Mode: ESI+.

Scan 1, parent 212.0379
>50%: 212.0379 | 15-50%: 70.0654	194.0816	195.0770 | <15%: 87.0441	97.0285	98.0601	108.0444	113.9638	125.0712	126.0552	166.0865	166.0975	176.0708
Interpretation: Ion formula probably C9H10NO3S+. The call may need more than this one scan. RT = 0.4 min

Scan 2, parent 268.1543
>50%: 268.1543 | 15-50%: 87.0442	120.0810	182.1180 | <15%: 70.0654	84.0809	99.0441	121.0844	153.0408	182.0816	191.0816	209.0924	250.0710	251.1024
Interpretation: Ion formula probably C14H22NO4+. RT = 0.5 min.
Assigned peaks: 268.1543 C14H22NO4+ precursor; 182.1180 C10H16NO2+ loss of C4H6O2; 182.0816 C9H12NO3+ loss of C5H10O; 120.0810 C8H10N+ loss of C6H12O4; 99.0441 C5H7O2+ loss of C9H15NO2; 87.0442 C4H7O2+ loss of C10H15NO2; 84.0809 C5H10N+ loss of C9H12O4; 70.0654 C4H8N+ loss of C10H14O4

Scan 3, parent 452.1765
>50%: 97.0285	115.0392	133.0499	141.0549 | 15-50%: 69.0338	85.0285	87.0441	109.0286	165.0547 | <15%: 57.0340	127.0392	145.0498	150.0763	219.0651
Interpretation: [M+NH4]+ of C18H26O12; a weak lead is COc1cc(OC2OC(COC3OCC(O)(CO)C3O)C(O)C(O)C2O)ccc1O or something close to it. RT = 0.6 min.
Candidates for C18H26O12 [M+NH4]+, with the chance of each: COc1cc(OC2OC(COC3OCC(O)(CO)C3O)C(O)C(O)C2O)ccc1O, p=0.32; COc1cc(OC2OC(CO)C(O)C(O)C2OC2OCC(O)(CO)C2O)ccc1O, p=0.05; none of these, p=0.63
Assigned peaks: 219.0651 C12H11O4+; 165.0547 C9H9O3+; 150.0763 C5H12NO4+; 145.0498 C6H9O4+; 141.0549 C7H9O3+; 133.0499 C5H9O4+; 127.0392 C6H7O3+; 115.0392 C5H7O3+; 109.0286 C6H5O2+; 97.0285 C5H5O2+; 87.0441 C4H7O2+; 85.0285 C4H5O2+; 69.0338 C4H5O+; 57.0340 C3H5O+

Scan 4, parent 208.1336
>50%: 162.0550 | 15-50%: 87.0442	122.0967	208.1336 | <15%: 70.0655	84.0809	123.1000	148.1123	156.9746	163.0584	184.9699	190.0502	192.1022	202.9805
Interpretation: The ion is C12H18NO2+. This scan alone may not settle the call. Some main peaks are unassigned, so the spectrum may be mixed. RT = 0.7 min

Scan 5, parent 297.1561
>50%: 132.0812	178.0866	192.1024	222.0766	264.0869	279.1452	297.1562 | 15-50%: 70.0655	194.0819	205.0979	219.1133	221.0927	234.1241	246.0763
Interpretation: Ion formula probably C13H21N4O4+. This ion alone may not settle the call. RT = 0.9 min.
Assigned peaks: 297.1562 C13H21N4O4+ precursor; 279.1452 C13H19N4O3+ loss of H2O; 234.1241 C12H16N3O2+ loss of CH5NO2; 222.0766 C11H12NO4+ loss of C2H9N3; 221.0927 C11H13N2O3+ loss of C2H8N2O; 219.1133 C12H15N2O2+ loss of CH6N2O2; 205.0979 C11H13N2O2+ loss of C2H8N2O2; 194.0819 C10H12NO3+ loss of C3H9N3O; 192.1024 C11H14NO2+ loss of C2H7N3O2; 178.0866 C10H12NO2+ loss of C3H9N3O2; 132.0812 C9H10N+ loss of C4H11N3O4; 70.0655 C4H8N+

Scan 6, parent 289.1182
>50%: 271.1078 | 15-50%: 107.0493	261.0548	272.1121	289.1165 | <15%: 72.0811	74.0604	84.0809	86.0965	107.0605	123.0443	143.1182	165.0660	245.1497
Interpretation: Ion formula probably C15H17N2O4+. RT = 1.0 min.
Assigned peaks: 289.1165 C15H17N2O4+ precursor; 271.1078 C15H15N2O3+ loss of H2O; 165.0660 C8H9N2O2+ loss of C7H8O2; 123.0443 C7H7O2+ loss of C8H10N2O2; 107.0605 C6H7N2+ loss of C9H10O4; 107.0493 C7H7O+ loss of C8H10N2O3; 86.0965 C5H12N+; 84.0809 C5H10N+; 74.0604 C3H8NO+; 72.0811 C4H10N+

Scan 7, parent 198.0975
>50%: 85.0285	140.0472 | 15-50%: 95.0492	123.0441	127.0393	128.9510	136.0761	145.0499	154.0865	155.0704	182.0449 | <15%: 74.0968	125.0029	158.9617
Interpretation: Ion C6H16NO6+, likely [M+NH4]+ of C6H12O6; structure open. Some main peaks are unassigned, so the spectrum may be mixed. RT = 1.0 min

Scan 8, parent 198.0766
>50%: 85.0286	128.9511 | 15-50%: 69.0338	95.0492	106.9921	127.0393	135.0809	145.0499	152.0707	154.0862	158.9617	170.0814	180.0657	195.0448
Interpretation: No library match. No confident formula. Losses from the precursor: H2O to 180.0657, CO to 170.0814, CO2 to 154.0862, C5H7NO3 to 69.0338. By mass alone: 170.0814 C8H12NO3+, 154.0862 C8H12NO2+, 152.0707 C8H10NO2+, 145.0499 C6H9O4+, 135.0809 C9H11O+, 127.0393 C6H7O3+, 95.0492 C6H7O+, 85.0286 C4H5O2+, 69.0338 C4H5O+. RT = 1.2 min

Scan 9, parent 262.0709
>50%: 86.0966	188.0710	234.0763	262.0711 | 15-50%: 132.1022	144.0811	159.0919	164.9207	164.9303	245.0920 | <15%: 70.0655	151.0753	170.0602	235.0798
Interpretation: Ion formula probably C13H12NO5+. RT = 1.2 min

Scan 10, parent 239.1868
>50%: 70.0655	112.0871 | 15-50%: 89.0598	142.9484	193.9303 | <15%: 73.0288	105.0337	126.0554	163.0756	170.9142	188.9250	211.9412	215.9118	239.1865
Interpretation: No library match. Candidate ion formulas, none certain: C12H23N4O+ (score 0.11, explains 40%). By mass alone: 112.0871 C5H10N3+, 70.0655 C4H8N+. Often a marker: 70.0655 (proline immonium); isomers are possible. RT = 1.6 min

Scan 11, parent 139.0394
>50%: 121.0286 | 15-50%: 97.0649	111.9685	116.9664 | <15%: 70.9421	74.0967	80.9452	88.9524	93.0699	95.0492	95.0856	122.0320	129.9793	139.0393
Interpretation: [M+H]+ of C7H6O3; best candidate, uncertain: Salicylic acid, O=C(O)c1ccccc1O. RT = 1.6 min

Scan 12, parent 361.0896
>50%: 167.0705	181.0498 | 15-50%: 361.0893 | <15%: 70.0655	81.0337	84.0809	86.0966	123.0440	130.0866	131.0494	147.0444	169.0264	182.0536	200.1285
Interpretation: The ion is C16H18NaO8+. This scan alone may not settle the call. RT = 1.9 min.
Assigned peaks: 361.0893 C16H18NaO8+ precursor; 181.0498 C9H9O4+ loss of C7H9NaO4; 169.0264 C9H6NaO2+ loss of C7H12O6; 167.0705 C9H11O3+ loss of C7H7NaO5; 147.0444 C9H7O2+; 131.0494 C9H7O+; 123.0440 C7H7O2+; 81.0337 C5H5O+

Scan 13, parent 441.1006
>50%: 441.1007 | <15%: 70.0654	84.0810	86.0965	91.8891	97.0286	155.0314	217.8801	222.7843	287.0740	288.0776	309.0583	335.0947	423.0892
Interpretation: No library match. No confident formula. Losses from the precursor: C5H8O4 to 309.0583. By mass alone: 97.0286 C5H5O2+, 86.0965 C5H12N+, 84.0810 C5H10N+, 70.0654 C4H8N+. RT = 2.0 min

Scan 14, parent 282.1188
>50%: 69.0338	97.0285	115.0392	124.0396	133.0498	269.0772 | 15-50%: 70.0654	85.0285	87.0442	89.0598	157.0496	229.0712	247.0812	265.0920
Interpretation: Ion formula probably C10H20NO8+. RT = 2.0 min.
Assigned peaks: 265.0920 C10H17O8+ loss of NH3; 247.0812 C10H15O7+ loss of H2O + NH3; 229.0712 C10H13O6+ loss of 2 H2O + NH3; 157.0496 C7H9O4+ loss of C3H11NO4; 133.0498 C5H9O4+ loss of C5H11NO4; 124.0396 C6H6NO2+ loss of C4H14O6; 115.0392 C5H7O3+ loss of C5H13NO5; 97.0285 C5H5O2+ loss of C5H15NO6; 89.0598 C4H9O2+ loss of C6H11NO6; 87.0442 C4H7O2+ loss of C6H13NO6; 85.0285 C4H5O2+ loss of C6H15NO6; 70.0654 C4H8N+; 69.0338 C4H5O+

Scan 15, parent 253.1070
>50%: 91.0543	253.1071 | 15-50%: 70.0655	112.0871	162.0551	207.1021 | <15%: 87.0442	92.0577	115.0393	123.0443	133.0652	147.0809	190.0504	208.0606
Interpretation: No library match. No confident formula. Losses from the precursor: CH2O2 to 207.1021, C2H8NO4P to 112.0871, C6H10O5 to 91.0543. By mass alone: 123.0443 C7H7O2+, 115.0393 C5H7O3+, 112.0871 C5H10N3+, 91.0543 C7H7+, 87.0442 C4H7O2+, 70.0655 C4H8N+. Often a marker: 91.0543 (benzyl or tropylium), 70.0655 (proline immonium); isomers are possible. RT = 2.0 min

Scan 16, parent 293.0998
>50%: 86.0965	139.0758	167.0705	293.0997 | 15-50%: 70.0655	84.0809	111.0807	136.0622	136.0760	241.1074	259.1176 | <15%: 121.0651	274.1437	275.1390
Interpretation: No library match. Candidate ion formulas, none certain: C11H13N6O4+ (score 0.18, explains 77%). By mass alone: 139.0758 C8H11O2+, 136.0760 C8H10NO+, 136.0622 C5H6N5+, 121.0651 C8H9O+, 111.0807 C7H11O+, 86.0965 C5H12N+, 84.0809 C5H10N+, 70.0655 C4H8N+. Often a marker: 136.0760 (tyrosine immonium), 136.0622 (protonated adenine), 86.0965 (leucine or isoleucine immonium); isomers are possible. RT = 2.1 min

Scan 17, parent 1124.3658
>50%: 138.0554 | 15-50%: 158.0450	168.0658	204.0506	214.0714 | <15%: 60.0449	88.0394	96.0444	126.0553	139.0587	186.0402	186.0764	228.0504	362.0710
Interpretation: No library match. No confident formula. By mass alone: 168.0658 C8H10NO3+, 158.0450 C6H8NO4+, 138.0554 C7H8NO2+, 126.0553 C6H8NO2+, 96.0444 C5H6NO+, 88.0394 C3H6NO2+, 60.0449 C2H6NO+. RT = 2.1 min

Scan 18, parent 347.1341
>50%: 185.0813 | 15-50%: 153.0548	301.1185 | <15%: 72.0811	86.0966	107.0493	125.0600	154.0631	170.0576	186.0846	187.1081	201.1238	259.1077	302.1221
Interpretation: Ion C15H23O9+, likely [M+H]+ of C15H22O9; structure open. RT = 2.2 min.
Assigned peaks: 185.0813 C9H13O4+ loss of C6H10O5; 153.0548 C8H9O3+ loss of C7H14O6; 125.0600 C7H9O2+; 107.0493 C7H7O+

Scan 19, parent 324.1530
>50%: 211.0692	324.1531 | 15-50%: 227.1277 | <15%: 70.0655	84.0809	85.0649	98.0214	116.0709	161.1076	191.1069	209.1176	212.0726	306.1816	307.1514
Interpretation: Ion formula probably C13H23N3NaO5+. This ion alone may not settle the call. RT = 2.3 min.
Assigned peaks: 324.1531 C13H23N3NaO5+ precursor; 227.1277 C12H19O4+ loss of CH4N3NaO; 211.0692 C7H12N2NaO4+ loss of C6H11NO; 209.1176 C12H17O3+ loss of CH6N3NaO2; 191.1069 C12H15O2+ loss of CH8N3NaO3; 161.1076 C10H13N2+ loss of C3H10NNaO5; 116.0709 C5H10NO2+; 98.0214 C2H5NNaO2+; 85.0649 C5H9O+; 84.0809 C5H10N+; 70.0655 C4H8N+

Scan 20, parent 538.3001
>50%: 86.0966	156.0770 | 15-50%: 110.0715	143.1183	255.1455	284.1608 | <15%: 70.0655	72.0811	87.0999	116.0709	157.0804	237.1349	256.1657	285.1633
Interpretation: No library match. No confident formula. By mass alone: 156.0770 C6H10N3O2+, 143.1183 C7H15N2O+, 116.0709 C5H10NO2+, 110.0715 C5H8N3+, 86.0966 C5H12N+, 72.0811 C4H10N+, 70.0655 C4H8N+. Often a marker: 110.0715 (histidine immonium), 86.0966 (leucine or isoleucine immonium); isomers are possible. RT = 2.4 min

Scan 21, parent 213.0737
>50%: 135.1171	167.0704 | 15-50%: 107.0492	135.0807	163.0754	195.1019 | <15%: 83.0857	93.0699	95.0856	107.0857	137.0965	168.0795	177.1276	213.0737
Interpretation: Ion formula probably C8H14NaO5+. The call may need more than this one scan. RT = 2.6 min

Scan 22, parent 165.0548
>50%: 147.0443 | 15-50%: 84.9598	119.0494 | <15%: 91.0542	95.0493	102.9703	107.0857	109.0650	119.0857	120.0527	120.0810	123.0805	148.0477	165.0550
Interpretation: Ion formula probably C9H9O3+. May be an in-source fragment. RT = 2.6 min.
Assigned peaks: 165.0550 C9H9O3+ precursor; 147.0443 C9H7O2+ loss of H2O; 119.0494 C8H7O+ loss of CH2O2; 91.0542 C7H7+ loss of C2H2O3

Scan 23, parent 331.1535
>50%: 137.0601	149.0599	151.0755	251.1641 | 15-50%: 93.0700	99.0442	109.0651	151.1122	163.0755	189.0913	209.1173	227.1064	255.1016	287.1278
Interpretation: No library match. No confident formula. By mass alone: 151.1122 C10H15O+, 137.0601 C8H9O2+, 109.0651 C7H9O+, 99.0442 C5H7O2+, 93.0700 C7H9+. RT = 2.9 min

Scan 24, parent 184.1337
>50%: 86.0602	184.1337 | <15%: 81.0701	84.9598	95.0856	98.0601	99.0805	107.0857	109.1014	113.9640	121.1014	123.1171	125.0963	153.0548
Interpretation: Ion C10H18NO2+, likely [M+H]+ of C10H17NO2; structure open. RT = 3.0 min.
Assigned peaks: 184.1337 C10H18NO2+ precursor; 125.0963 C8H13O+ loss of C2H5NO; 123.1171 C9H15+ loss of CH3NO2; 121.1014 C9H13+ loss of CH5NO2; 109.1014 C8H13+ loss of C2H5NO2; 107.0857 C8H11+ loss of C2H7NO2; 99.0805 C6H11O+ loss of C4H7NO; 98.0601 C5H8NO+ loss of C5H10O; 95.0856 C7H11+ loss of C3H7NO2; 86.0602 C4H8NO+ loss of C6H10O; 81.0701 C6H9+ loss of C4H9NO2

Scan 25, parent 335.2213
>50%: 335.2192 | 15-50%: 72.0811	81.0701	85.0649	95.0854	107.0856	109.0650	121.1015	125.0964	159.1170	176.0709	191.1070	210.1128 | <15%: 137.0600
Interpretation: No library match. No confident formula. By mass alone: 159.1170 C12H15+, 137.0600 C8H9O2+, 125.0964 C8H13O+, 121.1015 C9H13+, 109.0650 C7H9O+, 107.0856 C8H11+, 95.0854 C7H11+, 85.0649 C5H9O+, 81.0701 C6H9+, 72.0811 C4H10N+. RT = 3.6 min

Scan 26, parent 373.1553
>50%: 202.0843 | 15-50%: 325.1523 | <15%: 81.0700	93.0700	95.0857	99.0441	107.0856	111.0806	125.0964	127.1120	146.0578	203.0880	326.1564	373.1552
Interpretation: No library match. No confident formula. Losses from the precursor: CH4S to 325.1523. By mass alone: 127.1120 C8H15O+, 125.0964 C8H13O+, 111.0806 C7H11O+, 107.0856 C8H11+, 99.0441 C5H7O2+, 95.0857 C7H11+, 93.0700 C7H9+, 81.0700 C6H9+. RT = 3.7 min

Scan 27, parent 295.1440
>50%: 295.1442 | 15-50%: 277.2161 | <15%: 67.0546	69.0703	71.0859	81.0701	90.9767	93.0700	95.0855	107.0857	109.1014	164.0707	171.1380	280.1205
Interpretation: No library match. No confident formula. By mass alone: 109.1014 C8H13+, 107.0857 C8H11+, 95.0855 C7H11+, 93.0700 C7H9+, 81.0701 C6H9+, 71.0859 C5H11+, 69.0703 C5H9+, 67.0546 C5H7+. RT = 4.2 min

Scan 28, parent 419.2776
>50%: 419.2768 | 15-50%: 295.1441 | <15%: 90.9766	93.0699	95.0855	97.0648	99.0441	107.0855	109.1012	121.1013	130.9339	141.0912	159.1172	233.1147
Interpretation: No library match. No confident formula. By mass alone: 159.1172 C12H15+, 141.0912 C8H13O2+, 121.1013 C9H13+, 109.1012 C8H13+, 107.0855 C8H11+, 99.0441 C5H7O2+, 97.0648 C6H9O+, 95.0855 C7H11+, 93.0699 C7H9+. RT = 4.3 min

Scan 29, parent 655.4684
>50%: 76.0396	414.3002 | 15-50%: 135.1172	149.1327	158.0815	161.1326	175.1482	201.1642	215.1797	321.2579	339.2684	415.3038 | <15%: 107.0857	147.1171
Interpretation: Ion C39H63N2O6+, likely [M+NH4]+ of C39H59NO6; structure open. RT = 6.7 min.
Candidates for C39H59NO6 [M+NH4]+, with the chance of each: CC(C)Cc1ccc(C(C)C(=O)OC2CCC3(C)C(C2)CC(O)C2C3CCC3(C)C(C(C)CCC(=O)NCC(=O)O)CCC23)cc1 (in silico), p=0.10; CC(C)Cc1ccc(C(C)C(=O)OC2CC3CC(O)CCC3(C)C3CCC4(C)C(C(C)CCC(=O)NCC(=O)O)CCC4C23)cc1 (in silico), p=0.04; none of these, p=0.86
Assigned peaks: 414.3002 C26H40NO3+; 339.2684 C24H35O+; 321.2579 C24H33+; 215.1797 C16H23+; 201.1642 C15H21+; 175.1482 C13H19+; 161.1326 C12H17+; 158.0815 C7H12NO3+; 149.1327 C11H17+; 147.1171 C11H15+; 135.1172 C10H15+; 107.0857 C8H11+; 76.0396 C2H6NO2+
